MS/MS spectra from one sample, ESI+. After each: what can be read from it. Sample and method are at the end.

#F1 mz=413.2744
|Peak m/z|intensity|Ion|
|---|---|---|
|70.0638|14|C4H8N+|
|86.0939|24||
|157.1315|26|C8H17N2O+|
|166.1225|15|C10H16NO+|
|183.1457|8|C10H19N2O+|
|229.1527|100|C11H21N2O3+|
|230.1529|22||
|250.1395|15||
|264.0879|10||
|282.1017|23||
Annotation: Likely formula C20H36N4O5 ([M+H]+, ion C20H37N4O5+). Elutes at 3.3 min.

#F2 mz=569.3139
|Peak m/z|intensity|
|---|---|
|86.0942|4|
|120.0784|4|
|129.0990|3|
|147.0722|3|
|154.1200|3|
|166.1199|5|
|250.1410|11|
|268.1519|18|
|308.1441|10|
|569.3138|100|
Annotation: [M+Na]+ of C24H50O13; best candidate, uncertain: dodecaethylene glycol, OCCOCCOCCOCCOCCOCCOCCOCCOCCOCCOCCOCCO. This ion alone may not settle the call. Elutes at 3.3 min.

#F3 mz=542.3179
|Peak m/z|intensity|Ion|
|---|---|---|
|70.0632|6|C4H8N+|
|86.0937|7||
|155.0788|4||
|173.0903|16|C7H13N2O3+|
|183.0741|6|C8H11N2O3+|
|183.1474|3||
|201.0846|23|C8H13N2O4+|
|229.1528|100|C11H21N2O3+|
|230.1557|17||
|342.2361|3||
Annotation: Likely formula C25H43N5O8 ([M+H]+, ion C25H44N5O8+). Elutes at 3.4 min.

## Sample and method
Sample origin: Homo sapiens
Instrument: maXis
Preparation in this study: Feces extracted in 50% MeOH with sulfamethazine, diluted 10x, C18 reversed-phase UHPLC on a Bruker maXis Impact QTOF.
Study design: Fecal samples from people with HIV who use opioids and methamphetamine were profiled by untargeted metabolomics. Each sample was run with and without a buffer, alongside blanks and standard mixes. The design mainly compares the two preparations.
Method: C18 RP-UHPLC, Bruker maXis Impact
Treatment: no buffer
Clinical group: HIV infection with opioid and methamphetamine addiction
Extract: 50% methanol
Material: feces
Data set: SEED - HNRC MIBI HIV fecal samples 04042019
